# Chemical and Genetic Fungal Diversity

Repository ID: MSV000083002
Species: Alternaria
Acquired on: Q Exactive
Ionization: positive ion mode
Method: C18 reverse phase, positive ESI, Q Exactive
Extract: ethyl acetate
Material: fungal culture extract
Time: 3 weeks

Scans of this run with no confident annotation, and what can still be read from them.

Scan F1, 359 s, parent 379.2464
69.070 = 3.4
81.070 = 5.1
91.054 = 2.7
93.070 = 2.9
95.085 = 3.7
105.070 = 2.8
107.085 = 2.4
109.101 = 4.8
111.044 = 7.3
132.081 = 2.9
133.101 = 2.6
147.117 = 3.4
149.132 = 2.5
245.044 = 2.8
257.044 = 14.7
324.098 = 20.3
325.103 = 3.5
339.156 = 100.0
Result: Best ion formula, uncertain: C22H35O5+. A better scan would help confirm this. Much of the strong signal is not assigned to this ion.

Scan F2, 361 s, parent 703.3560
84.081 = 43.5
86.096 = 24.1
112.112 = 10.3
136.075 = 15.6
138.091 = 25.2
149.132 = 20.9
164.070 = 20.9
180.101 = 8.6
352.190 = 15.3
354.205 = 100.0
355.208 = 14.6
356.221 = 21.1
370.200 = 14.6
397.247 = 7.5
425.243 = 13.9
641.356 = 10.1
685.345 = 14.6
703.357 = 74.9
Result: Precursor loses H2O to 685.345. Fragments with one fitting formula: 149.132 C11H17+, 138.091 C8H12NO+, 136.075 C8H10NO+, 112.112 C7H14N+, 86.096 C5H12N+, 84.081 C5H10N+. Commonly read as 136.075 (tyrosine immonium), 86.096 (leucine or isoleucine immonium), 84.081 (lysine or pipecolate immonium), though other structures fit. Formula candidates: C40H51N2O9+ 0.11. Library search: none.

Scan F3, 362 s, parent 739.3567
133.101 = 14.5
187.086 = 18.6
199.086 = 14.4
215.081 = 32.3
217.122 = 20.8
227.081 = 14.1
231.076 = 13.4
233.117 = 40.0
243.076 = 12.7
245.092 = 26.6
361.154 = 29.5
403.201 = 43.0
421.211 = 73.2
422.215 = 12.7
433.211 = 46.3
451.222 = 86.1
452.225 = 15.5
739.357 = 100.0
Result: Formula candidates: C43H51N2O9+ 0.54. The first would be C43H50N2O9 as [M+H]+. If C43H51N2O9+: fragments: 451.222 C26H31N2O5+, 433.211 C26H29N2O4+, 421.211 C25H29N2O4+, 403.201 C25H27N2O3+, 361.154 C22H21N2O3+, 245.092 C13H13N2O3+, 243.076 C13H11N2O3+, 233.117 C14H17O3+, 231.076 C12H11N2O3+, 227.081 C13H11N2O2+, 217.122 C14H17O2+, 215.081 C12H11N2O2+, 199.086 C12H11N2O+, 187.086 C11H11N2O+. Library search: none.

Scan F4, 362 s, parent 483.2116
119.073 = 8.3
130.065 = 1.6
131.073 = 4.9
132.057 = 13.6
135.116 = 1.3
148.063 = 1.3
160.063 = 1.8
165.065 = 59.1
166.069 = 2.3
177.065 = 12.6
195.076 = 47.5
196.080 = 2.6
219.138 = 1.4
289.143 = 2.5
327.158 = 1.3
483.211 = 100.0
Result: Best ion formula, uncertain: C26H31N2O7+. Confidence 0.51.
Annotated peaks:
  483.211 = precursor
  289.143 = C17H21O4+
  195.076 = C9H11N2O3+
  177.065 = C9H9N2O2+
  165.065 = C8H9N2O2+
  132.057 = C9H8O+•
  119.073 = C8H9N+•

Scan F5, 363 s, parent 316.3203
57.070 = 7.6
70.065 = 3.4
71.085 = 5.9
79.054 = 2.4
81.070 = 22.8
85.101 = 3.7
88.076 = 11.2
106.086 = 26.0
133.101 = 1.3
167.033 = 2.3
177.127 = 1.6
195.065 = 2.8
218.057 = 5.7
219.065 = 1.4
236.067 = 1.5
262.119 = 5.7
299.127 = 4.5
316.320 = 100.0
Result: Best ion formula, uncertain: C19H42NO2+. Confidence 0.87.
Ranked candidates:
  Methyl stearate, CCCCCCCCCCCCCCCCCC(=O)OC as [M+NH4]+ (30%)
  FA 19:0, CCCCCCCCCCCCCCCCCCC(=O)O as [M+NH4]+ (14%)
  2-[2-hydroxyethyl(pentadecyl)amino]ethanol, CCCCCCCCCCCCCCCN(CCO)CCO as [M+H]+ (8%)
  something else (48%)
Annotated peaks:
  316.320 = precursor
  106.086 = C4H12NO2+
  88.076 = C4H10NO+
  85.101 = C6H13+
  81.070 = C6H9+
  79.054 = C6H7+
  71.085 = C5H11+
  70.065 = C4H8N+
  57.070 = C4H9+

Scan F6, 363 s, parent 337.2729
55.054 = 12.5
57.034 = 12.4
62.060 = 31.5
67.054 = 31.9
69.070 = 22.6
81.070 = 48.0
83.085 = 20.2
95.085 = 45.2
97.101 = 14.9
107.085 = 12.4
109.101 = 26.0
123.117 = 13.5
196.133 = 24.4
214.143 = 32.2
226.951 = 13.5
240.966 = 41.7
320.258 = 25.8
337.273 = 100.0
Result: A weak lead: MG 18:2, C21H38O4, [M+H-H2O]+. Confidence 0.62.
Annotated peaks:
  337.273 = precursor
  123.117 = C9H15+
  109.101 = C8H13+
  107.085 = C8H11+
  97.101 = C7H13+
  95.085 = C7H11+
  83.085 = C6H11+
  81.070 = C6H9+
  69.070 = C5H9+
  67.054 = C5H7+
  57.034 = C3H5O+
  55.054 = C4H7+

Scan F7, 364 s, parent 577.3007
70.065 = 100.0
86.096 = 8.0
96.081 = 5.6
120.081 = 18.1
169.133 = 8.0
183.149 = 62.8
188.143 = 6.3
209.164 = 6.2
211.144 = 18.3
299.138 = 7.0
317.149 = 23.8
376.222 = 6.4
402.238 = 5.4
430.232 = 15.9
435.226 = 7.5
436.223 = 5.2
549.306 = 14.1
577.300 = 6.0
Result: Likely formula C32H40N4O6 ([M+H]+, ion C32H41N4O6+). Confidence 0.81.
Ranked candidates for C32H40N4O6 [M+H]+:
  CC(C)CC1NC(=O)C2CCCN2C(=O)C(C)NC(=O)C(Cc2ccccc2)OC(=O)C(Cc2ccccc2)NC1=O (in silico) (13%)
  something else (87%)
Annotated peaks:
  577.300 = precursor
  549.306 = C31H41N4O5+ loss of CO
  436.223 = C25H30N3O4+
  435.226 = C26H31N2O4+
  430.232 = C23H32N3O5+
  402.238 = C22H32N3O4+
  376.222 = C20H30N3O4+
  317.149 = C17H21N2O4+
  299.138 = C17H19N2O3+
  211.144 = C11H19N2O2+
  209.164 = C12H21N2O+
  188.143 = C13H18N+
  183.149 = C10H19N2O+
  169.133 = C9H17N2O+
  120.081 = C8H10N+
  96.081 = C6H10N+
  86.096 = C5H12N+
  70.065 = C4H8N+

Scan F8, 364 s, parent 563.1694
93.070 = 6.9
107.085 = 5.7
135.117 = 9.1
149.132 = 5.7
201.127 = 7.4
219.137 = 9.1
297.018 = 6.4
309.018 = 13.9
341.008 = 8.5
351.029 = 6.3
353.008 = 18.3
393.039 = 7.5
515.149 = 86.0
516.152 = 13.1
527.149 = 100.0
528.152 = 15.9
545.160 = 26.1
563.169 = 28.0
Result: Precursor loses H2O to 545.160, 2 H2O to 527.149. Formula candidates: C34H27O8+ 0.86. If C34H27O8+: fragment formulas: 545.160 C34H25O7+, 527.149 C34H23O6+, 515.149 C33H23O6+, 201.127 C14H17O+, 135.117 C10H15+, 107.085 C8H11+, 93.070 C7H9+. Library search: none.

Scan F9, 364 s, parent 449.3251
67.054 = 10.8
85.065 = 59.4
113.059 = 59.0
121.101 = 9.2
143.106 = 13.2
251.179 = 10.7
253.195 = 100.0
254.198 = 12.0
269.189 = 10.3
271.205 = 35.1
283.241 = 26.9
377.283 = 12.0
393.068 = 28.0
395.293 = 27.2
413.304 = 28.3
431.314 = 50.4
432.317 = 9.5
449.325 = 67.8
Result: Best ion formula, uncertain: C27H45O5+. Confidence 0.59.
Annotated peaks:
  449.325 = precursor
  431.314 = C27H43O4+ loss of H2O
  413.304 = C27H41O3+ loss of 2 H2O
  395.293 = C27H39O2+ loss of 3 H2O
  377.283 = C27H37O+ loss of H8O4
  283.241 = C21H31+
  271.205 = C19H27O+
  143.106 = C8H15O2+
  121.101 = C9H13+
  113.059 = C6H9O2+
  85.065 = C5H9O+
  67.054 = C5H7+

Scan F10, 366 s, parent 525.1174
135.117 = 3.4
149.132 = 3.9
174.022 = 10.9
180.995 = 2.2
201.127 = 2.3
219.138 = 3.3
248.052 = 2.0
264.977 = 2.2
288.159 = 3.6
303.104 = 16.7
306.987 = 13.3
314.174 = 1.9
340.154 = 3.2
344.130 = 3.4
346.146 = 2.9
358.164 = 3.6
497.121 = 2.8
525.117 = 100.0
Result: Fragments with one fitting formula: 149.132 C11H17+, 135.117 C10H15+. Formula candidates: C22H25N2O11S+ 0.27. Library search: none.

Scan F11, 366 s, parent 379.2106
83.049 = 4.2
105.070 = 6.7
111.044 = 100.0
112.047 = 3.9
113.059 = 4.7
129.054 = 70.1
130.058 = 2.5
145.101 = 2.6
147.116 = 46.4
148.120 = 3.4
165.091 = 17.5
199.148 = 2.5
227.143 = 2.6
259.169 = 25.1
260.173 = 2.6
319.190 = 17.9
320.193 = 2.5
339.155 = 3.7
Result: Likely formula C21H30O6 ([M+H]+, ion C21H31O6+). Confidence 0.82.
Annotated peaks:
  319.190 = C19H27O4+ loss of C2H4O2
  259.169 = C17H23O2+
  165.091 = C10H13O2+
  147.116 = C11H15+
  129.054 = C6H9O3+
  113.059 = C6H9O2+
  111.044 = C6H7O2+
  105.070 = C8H9+
  83.049 = C5H7O+

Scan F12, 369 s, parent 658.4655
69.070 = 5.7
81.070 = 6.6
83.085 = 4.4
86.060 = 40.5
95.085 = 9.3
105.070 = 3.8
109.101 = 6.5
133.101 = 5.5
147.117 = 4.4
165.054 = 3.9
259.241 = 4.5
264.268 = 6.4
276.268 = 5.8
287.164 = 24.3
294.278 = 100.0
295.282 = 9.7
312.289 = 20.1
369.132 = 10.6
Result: Formula candidates: C39H64NO7+ 0.69. If C39H64NO7+: fragments: 312.289 C19H38NO2+, 294.278 C19H36NO+, 287.164 C18H23O3+, 276.268 C19H34N+, 264.268 C18H34N+, 259.241 C19H31+, 147.117 C11H15+, 109.101 C8H13+, 95.085 C7H11+, 86.060 C4H8NO+, 83.085 C6H11+, 81.070 C6H9+, 69.070 C5H9+. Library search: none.

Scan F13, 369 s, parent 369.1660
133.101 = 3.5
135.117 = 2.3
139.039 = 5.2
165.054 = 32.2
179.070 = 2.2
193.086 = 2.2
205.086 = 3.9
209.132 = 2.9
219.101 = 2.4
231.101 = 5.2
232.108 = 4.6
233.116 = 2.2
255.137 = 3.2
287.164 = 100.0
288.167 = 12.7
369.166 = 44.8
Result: Likely formula C20H26O5 ([M+Na]+, ion C20H26NaO5+). Confidence 0.81.
Ranked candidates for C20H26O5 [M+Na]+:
  COc1cc(C2C(C)C=CC3CCCCC32)oc(=O)c1COC(C)=O (in silico) (9%)
  CC=CC=CCCCCC=Cc1cc(OC)c(COC(C)=O)c(=O)o1 (in silico) (3%)
  something else (88%)
Annotated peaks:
  369.166 = precursor
  287.164 = C18H23O3+ loss of C2H3NaO2
  231.101 = C14H15O3+
  165.054 = C9H9O3+
  139.039 = C7H7O3+

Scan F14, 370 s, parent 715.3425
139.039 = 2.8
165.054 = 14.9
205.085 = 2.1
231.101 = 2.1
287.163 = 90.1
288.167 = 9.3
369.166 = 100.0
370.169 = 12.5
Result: Best ion formula, uncertain: C40H52NaO10+. Confidence 0.60.
Annotated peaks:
  369.166 = C20H26NaO5+
  287.163 = C18H23O3+
  165.054 = C9H9O3+

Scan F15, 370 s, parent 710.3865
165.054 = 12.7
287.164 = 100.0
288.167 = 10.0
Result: Best ion formula, uncertain: C40H56NO10+. Another ion of the same compound would help confirm this. Confidence 0.65.
Annotated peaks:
  287.164 = C18H23O3+
  165.054 = C9H9O3+
